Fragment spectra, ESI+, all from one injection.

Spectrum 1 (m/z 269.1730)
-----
[41.0375, 52]
[43.0179, 53] = C2H3O+
[55.0552, 81] = C4H7+
[67.0188, 20]
[67.0550, 40] = C5H7+
[69.0338, 100] = C4H5O+
[69.0697, 74] = C5H9+
[75.0253, 32]
[78.0425, 23]
[79.0538, 31] = C6H7+
[80.0493, 35]
[81.0511, 47]
[83.0136, 23] = C4H3O2+
[83.0485, 57] = C5H7O+
[93.0693, 41] = C7H9+
[111.0438, 53] = C6H7O2+
[117.0745, 9]
[125.0208, 15]
[140.0429, 29]
[195.0902, 18]
-----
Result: C15H25O4+; most likely C15H24O4 as [M+H]+. No structure assigned. A better scan would help confirm this. It comes off at 5.7 min.
Ranked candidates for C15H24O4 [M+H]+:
- CCCCCCCC(O)Cc1cc(O)c(C)c(=O)o1 (in silico) (0.08)
- 4-hydroxy-6-(7-hydroxy-7-methyloctyl)-3-methylpyran-2-one, Cc1c(O)cc(CCCCCCC(C)(C)O)oc1=O (0.04)
- Cc1c(O)cc(CCCCCC(C)C(C)O)oc1=O (in silico) (0.04)
- other (0.84)

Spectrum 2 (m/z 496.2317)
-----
[107.0487, 11] = C7H7O+
[150.0907, 63] = C9H12NO+
[157.1023, 13]
[159.1167, 54] = C12H15+
[163.0768, 11]
[171.1156, 12]
[173.0966, 10] = C12H13O+
[173.1329, 19] = C13H17+
[181.1011, 9] = C14H13+
[183.1159, 12] = C14H15+
[185.0957, 9] = C13H13O+
[196.0966, 74] = C10H14NO3+
[199.1117, 75] = C14H15O+
[201.1270, 30] = C14H17O+
[209.1319, 8] = C16H17+
[211.1483, 18] = C16H19+
[217.1226, 10] = C14H17O2+
[222.0753, 33] = C11H12NO4+
[227.1060, 100] = C15H15O2+
[228.1102, 9]
[237.1285, 28]
[239.1414, 13]
[245.1160, 48]
[255.1386, 22] = C17H19O2+
[257.1531, 12] = C17H21O2+
[265.1195, 15]
[283.1339, 27]
[460.2115, 19] = C28H30NO5+ loss of 2 H2O
-----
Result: Ion formula probably C28H34NO7+. It comes off at 5.8 min.

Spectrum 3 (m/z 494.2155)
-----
[119.0474, 3]
[123.0421, 3]
[150.0908, 35] = C9H12NO+
[165.0558, 6]
[175.0757, 12] = C11H11O2+
[187.1124, 5] = C13H15O+
[196.0975, 28] = C10H14NO3+
[197.1001, 4]
[199.1097, 5]
[215.1066, 12] = C14H15O2+
[217.1228, 4] = C14H17O2+
[222.0749, 4]
[225.0912, 4]
[227.1095, 3]
[229.1232, 4]
[232.1001, 3]
[243.1012, 100] = C15H15O3+
[250.1028, 3]
[253.1216, 17] = C17H17O2+
[260.0921, 6] = C14H14NO4+
[271.1371, 6]
[281.1184, 5]
[299.1273, 37] = C18H19O4+
[300.1293, 3]
[350.1754, 3]
[396.1801, 4]
[430.1957, 3]
[448.2050, 4]
-----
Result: C28H32NO7+; most likely C28H31NO7 as [M+H]+. No structure assigned. It comes off at 5.8 min.

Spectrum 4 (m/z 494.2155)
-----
[43.0175, 9] = C2H3O+
[69.0339, 7] = C4H5O+
[91.0531, 10]
[111.0436, 7] = C6H7O2+
[119.0494, 8] = C8H7O+
[143.0869, 9]
[145.0644, 10] = C10H9O+
[147.0803, 6] = C10H11O+
[150.0908, 82] = C9H12NO+
[159.0822, 6]
[159.1170, 17] = C12H15+
[165.0541, 15] = C9H9O3+
[173.0961, 16] = C12H13O+
[175.0759, 12] = C11H11O2+
[176.0702, 19] = C10H10NO2+
[182.0731, 8]
[187.1106, 14]
[197.0958, 36] = C14H13O+
[201.0938, 9]
[209.1305, 7]
[215.1065, 50] = C14H15O2+
[222.0760, 13] = C11H12NO4+
[222.1055, 7]
[225.0881, 7]
[238.0994, 8]
[243.1011, 100] = C15H15O3+
[243.1387, 7] = C16H19O2+
[253.1214, 11] = C17H17O2+
-----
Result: C28H32NO7+; most likely C28H31NO7 as [M+H]+. No structure assigned. A better scan would help confirm this. It comes off at 5.8 min.

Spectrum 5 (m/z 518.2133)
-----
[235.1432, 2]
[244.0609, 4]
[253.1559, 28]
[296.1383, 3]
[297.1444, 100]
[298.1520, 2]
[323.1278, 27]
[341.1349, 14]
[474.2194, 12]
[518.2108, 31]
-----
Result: Ion formula probably C28H33NNaO7+. A better scan would help confirm this. It comes off at 5.8 min.

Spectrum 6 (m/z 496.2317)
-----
[93.0695, 24] = C7H9+
[107.0489, 49] = C7H7O+
[137.0616, 11]
[147.0779, 12]
[150.0907, 85] = C9H12NO+
[159.1177, 62]
[165.0544, 18] = C9H9O3+
[171.1164, 15] = C13H15+
[173.1328, 20] = C13H17+
[183.1151, 21]
[185.0953, 15] = C13H13O+
[196.0966, 71] = C10H14NO3+
[199.1119, 71] = C14H15O+
[201.1262, 48]
[211.1485, 35] = C16H19+
[222.0745, 17]
[227.1070, 100] = C15H15O2+
[237.1268, 30] = C17H17O+
[239.1423, 11] = C17H19O+
[245.1151, 23]
[255.1376, 41] = C17H19O2+
[257.1534, 9] = C17H21O2+
[265.1232, 12]
[283.1305, 36]
[301.1453, 9]
[312.1602, 10] = C19H22NO3+
[434.2295, 11]
[460.2143, 19]
-----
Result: Ion formula probably C28H34NO7+. It comes off at 5.8 min.

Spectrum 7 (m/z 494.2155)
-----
[107.0842, 4]
[111.0445, 3]
[150.0907, 46] = C9H12NO+
[157.0625, 2]
[159.1177, 6]
[172.0845, 3]
[175.0759, 14] = C11H11O2+
[176.0703, 7] = C10H10NO2+
[187.1115, 3]
[196.0957, 27]
[199.1125, 5] = C14H15O+
[202.0985, 3]
[204.1032, 2]
[210.1015, 3]
[215.1055, 9]
[222.0749, 8]
[225.0900, 2]
[227.1096, 4]
[232.0975, 9] = C13H14NO3+
[240.1106, 2]
[243.1013, 100] = C15H15O3+
[253.1228, 8] = C17H17O2+
[266.0982, 4]
[271.1303, 9]
[281.1141, 4]
[299.1263, 40]
[321.1433, 2]
[448.2124, 6] = C27H30NO5+ loss of CH2O2
-----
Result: C28H32NO7+; most likely C28H31NO7 as [M+H]+. No structure assigned. Class: Carboxylic acids and derivatives. It comes off at 5.8 min.

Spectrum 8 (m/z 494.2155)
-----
[55.0167, 9]
[85.0285, 6] = C4H5O2+
[91.0531, 9]
[97.0260, 9]
[107.0486, 7] = C7H7O+
[117.0705, 8] = C9H9+
[128.0619, 8]
[131.0833, 6]
[150.0913, 64] = C9H12NO+
[155.0809, 9]
[159.1165, 24] = C12H15+
[165.0534, 16]
[173.0951, 6] = C12H13O+
[175.0762, 14] = C11H11O2+
[176.0705, 17] = C10H10NO2+
[181.0645, 7] = C13H9O+
[182.0734, 12] = C13H10O+•
[187.0737, 7]
[187.1081, 10]
[197.0953, 35] = C14H13O+
[198.1026, 8]
[200.0832, 12] = C13H12O2+•
[204.1026, 14] = C12H14NO2+
[215.1060, 36] = C14H15O2+
[222.0754, 7] = C11H12NO4+
[225.0920, 11]
[243.1016, 100] = C15H15O3+
[253.1254, 6]
-----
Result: The ion is C28H32NO7+. A better scan would help confirm this. It comes off at 5.8 min.

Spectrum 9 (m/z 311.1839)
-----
[41.0378, 20] = C3H5+
[43.0182, 19] = C2H3O+
[43.0542, 23] = C3H7+
[55.0181, 29] = C3H3O+
[55.0547, 100] = C4H7+
[59.0511, 11]
[67.0548, 37] = C5H7+
[69.0337, 76] = C4H5O+
[69.0704, 70] = C5H9+
[79.0535, 34] = C6H7+
[83.0111, 22]
[83.0483, 17] = C5H7O+
[83.0860, 10] = C6H11+
[85.0286, 22] = C4H5O2+
[85.0666, 7]
[95.0499, 32] = C6H7O+
[95.0857, 15] = C7H11+
[101.0245, 19]
[105.0341, 11] = C7H5O+
[109.0676, 10]
[111.0428, 31]
[111.0801, 8] = C7H11O+
[123.0424, 27]
[125.0239, 44] = C6H5O3+
[134.0314, 14]
[139.0710, 4]
[141.0552, 66] = C7H9O3+
[189.0923, 11]
-----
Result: C17H27O5+; most likely C17H26O5 as [M+H]+. No structure assigned. It comes off at 5.8 min.

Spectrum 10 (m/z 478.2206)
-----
[93.0692, 7] = C7H9+
[137.0645, 6]
[147.0821, 7]
[159.1176, 10] = C12H15+
[173.0974, 5]
[185.0986, 2]
[199.1098, 30]
[210.0979, 14] = C7H16NO6+
[227.1077, 37]
[234.1114, 36] = C13H16NO3+
[245.1177, 100] = C15H17O3+
[301.1436, 5] = C18H21O4+
[314.1330, 7]
[338.1294, 2]
[363.8695, 6]
[416.2219, 3]
[434.2273, 6]
[442.2008, 4] = C28H28NO4+ loss of 2 H2O
[460.2115, 24] = C28H30NO5+ loss of H2O
[478.2212, 77] = C28H32NO6+ (precursor)
-----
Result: Ion formula probably C28H32NO6+. A better scan would help confirm this. It comes off at 5.8 min.

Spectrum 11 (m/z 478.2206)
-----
[93.0692, 12] = C7H9+
[97.0282, 5] = C5H5O2+
[137.0577, 35]
[138.0661, 6]
[143.0815, 13]
[145.0646, 5] = C10H9O+
[147.0811, 25] = C10H11O+
[161.0988, 8]
[171.1162, 19] = C13H15+
[172.0939, 6]
[185.0937, 17]
[186.1058, 17]
[197.1084, 10]
[199.0736, 4]
[199.1130, 100]
[201.1265, 18] = C14H17O+
[203.1023, 12]
[207.1859, 7]
[209.0971, 14]
[212.0851, 11]
[217.1213, 19] = C14H17O2+
[222.0756, 4] = C11H12NO4+
[227.1060, 96] = C15H15O2+
[234.1115, 39] = C13H16NO3+
[245.1173, 48] = C15H17O3+
[246.1167, 10]
[350.7967, 7]
[460.1959, 11]
-----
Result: C28H32NO6+; most likely C28H31NO6 as [M+H]+. No structure assigned. A better scan would help confirm this. It comes off at 5.8 min.

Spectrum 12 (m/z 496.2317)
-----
[93.0708, 13]
[147.0439, 12] = C9H7O2+
[150.0904, 57] = C9H12NO+
[157.1000, 9]
[159.1164, 36] = C12H15+
[171.1114, 8]
[177.0751, 8] = C7H13O5+
[190.1255, 9]
[196.0963, 100] = C10H14NO3+
[196.1245, 11] = C15H16+•
[199.1124, 48] = C14H15O+
[201.1270, 27] = C14H17O+
[209.0908, 7]
[211.1492, 48]
[213.1634, 8] = C16H21+
[217.1187, 7]
[227.1065, 90] = C15H15O2+
[227.1432, 8] = C16H19O+
[237.1263, 14] = C17H17O+
[245.1175, 19] = C15H17O3+
[255.1374, 47] = C17H19O2+
[283.1339, 26]
[301.1385, 8]
[312.1585, 8] = C19H22NO3+
[358.1628, 8]
[361.0729, 16]
[434.2357, 9]
[460.2151, 8]
-----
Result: Ion formula probably C28H34NO7+. It comes off at 5.8 min.

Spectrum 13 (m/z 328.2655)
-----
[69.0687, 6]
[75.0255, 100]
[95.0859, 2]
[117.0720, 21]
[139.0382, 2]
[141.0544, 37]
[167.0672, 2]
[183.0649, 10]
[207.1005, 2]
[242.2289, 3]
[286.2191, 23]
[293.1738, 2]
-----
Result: Precursor loses C3H6 to 286.2191. It comes off at 5.8 min.

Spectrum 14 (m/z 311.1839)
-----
[57.0680, 4]
[67.0534, 6] = C5H7+
[69.0684, 22]
[83.0481, 16] = C5H7O+
[87.0806, 4] = C5H11O+
[97.0651, 9] = C6H9O+
[107.0843, 7]
[111.0456, 9]
[121.0680, 8]
[125.0205, 8]
[127.0383, 4] = C6H7O3+
[133.0976, 2]
[135.1172, 9] = C10H15+
[139.0379, 14] = C7H7O3+
[141.0545, 100] = C7H9O3+
[149.1345, 4]
[150.0900, 5]
[151.1461, 5]
[167.0348, 5]
[183.0635, 50]
[210.9288, 3]
[293.1711, 9]
-----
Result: Ion formula probably C17H27O5+. A better scan would help confirm this. It comes off at 5.8 min.

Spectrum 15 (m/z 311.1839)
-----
[41.0375, 58]
[43.0176, 12] = C2H3O+
[43.0538, 11] = C3H7+
[55.0522, 17]
[57.0706, 31] = C4H9+
[65.0365, 23]
[68.9934, 7]
[69.0335, 36] = C4H5O+
[69.0685, 27]
[71.0494, 13] = C4H7O+
[83.0485, 27] = C5H7O+
[83.0828, 15]
[93.0690, 6] = C7H9+
[113.0225, 10] = C5H5O3+
[130.9676, 17]
[141.0540, 100] = C7H9O3+
[234.0753, 11]
-----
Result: Ion formula probably C17H27O5+. It comes off at 5.8 min.

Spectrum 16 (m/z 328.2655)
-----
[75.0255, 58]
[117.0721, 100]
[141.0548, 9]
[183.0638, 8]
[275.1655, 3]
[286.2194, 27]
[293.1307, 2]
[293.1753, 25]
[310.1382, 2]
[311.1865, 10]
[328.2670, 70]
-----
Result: Precursor loses C3H6 to 286.2194. It comes off at 5.8 min.

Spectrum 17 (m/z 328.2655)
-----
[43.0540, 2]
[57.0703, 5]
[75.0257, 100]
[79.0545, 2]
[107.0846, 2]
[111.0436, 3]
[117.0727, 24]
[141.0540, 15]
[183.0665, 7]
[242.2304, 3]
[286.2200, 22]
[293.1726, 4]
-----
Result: Precursor loses C3H6 to 286.2200. By mass alone: 57.0703 C4H9+. It comes off at 5.8 min.

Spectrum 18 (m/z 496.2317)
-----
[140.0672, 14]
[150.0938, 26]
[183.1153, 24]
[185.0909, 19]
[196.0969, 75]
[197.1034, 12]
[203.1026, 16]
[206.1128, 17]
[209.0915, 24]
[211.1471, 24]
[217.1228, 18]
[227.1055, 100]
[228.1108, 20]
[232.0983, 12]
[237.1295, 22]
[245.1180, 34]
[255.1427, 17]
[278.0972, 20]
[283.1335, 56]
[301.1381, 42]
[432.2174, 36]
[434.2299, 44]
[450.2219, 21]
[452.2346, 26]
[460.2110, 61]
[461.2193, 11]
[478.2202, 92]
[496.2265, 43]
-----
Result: The ion is C28H34NO7+. It comes off at 5.8 min.

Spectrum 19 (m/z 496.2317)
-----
[44.0210, 13]
[79.0534, 17] = C6H7+
[83.0105, 14]
[107.0485, 33] = C7H7O+
[150.0901, 100]
[159.1162, 50] = C12H15+
[171.1167, 29] = C13H15+
[181.0988, 34]
[196.0968, 58] = C10H14NO3+
[199.1122, 59] = C14H15O+
[201.1277, 15] = C14H17O+
[209.1307, 12]
[211.1428, 17]
[222.0760, 46] = C11H12NO4+
[227.1071, 76] = C15H15O2+
[237.1247, 30]
[239.1455, 39]
[241.1166, 14]
[245.1194, 34] = C18H15N+•
[255.1390, 45]
[265.1229, 37] = C18H17O2+
[268.1088, 23] = C17H16O3+•
[283.1317, 63]
[288.1165, 11]
[386.2086, 14] = C23H30O5+•
[434.2284, 15]
[460.2104, 21] = C28H30NO5+ loss of 2 H2O
[478.2120, 14]
-----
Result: Ion formula probably C28H34NO7+. It comes off at 5.8 min.

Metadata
Source: Penicillium atrosanguineum
Mass spectrometer: 6545 Q-TOF LC/MS
Preparation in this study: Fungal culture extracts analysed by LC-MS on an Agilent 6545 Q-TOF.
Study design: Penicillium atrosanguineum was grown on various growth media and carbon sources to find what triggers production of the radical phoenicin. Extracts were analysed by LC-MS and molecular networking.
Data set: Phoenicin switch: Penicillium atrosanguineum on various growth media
Tags: Penicillium, atrosanguineum, carbon-sources
